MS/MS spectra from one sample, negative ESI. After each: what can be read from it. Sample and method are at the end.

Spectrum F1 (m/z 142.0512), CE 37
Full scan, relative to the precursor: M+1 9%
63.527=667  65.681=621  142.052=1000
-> Best ion formula, uncertain: C6H8NO3-. Another ion of the same compound would help confirm this. Some main peaks are unassigned, so the spectrum may be mixed. It comes off at 17.3 min.

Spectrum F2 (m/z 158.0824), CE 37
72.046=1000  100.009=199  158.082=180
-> Likely formula C7H13NO3 ([M-H]-, ion C7H12NO3-). It comes off at 17.6 min.
Peaks: 158.082 = C7H12NO3- (precursor) | 72.046 = C3H6NO- (C4H6O2 lost)

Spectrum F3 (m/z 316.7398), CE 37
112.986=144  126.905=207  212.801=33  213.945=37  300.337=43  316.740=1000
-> Reads as inorganic or metal-containing ion. It comes off at 17.3 min.

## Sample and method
Organism or sample type: Mus musculus
MS platform: Thermo Q Exactive Plus Orbitrap
Study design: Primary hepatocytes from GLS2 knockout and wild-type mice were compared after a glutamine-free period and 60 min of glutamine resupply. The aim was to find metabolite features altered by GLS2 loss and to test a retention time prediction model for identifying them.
Genotype: GLS2 knockout
Treatment: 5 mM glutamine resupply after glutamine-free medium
Time: 60 min after glutamine
Material: primary hepatocytes
Run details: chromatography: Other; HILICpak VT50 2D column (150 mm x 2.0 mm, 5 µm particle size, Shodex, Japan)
Title: GLS2KO vs WT mouse hepatocytes
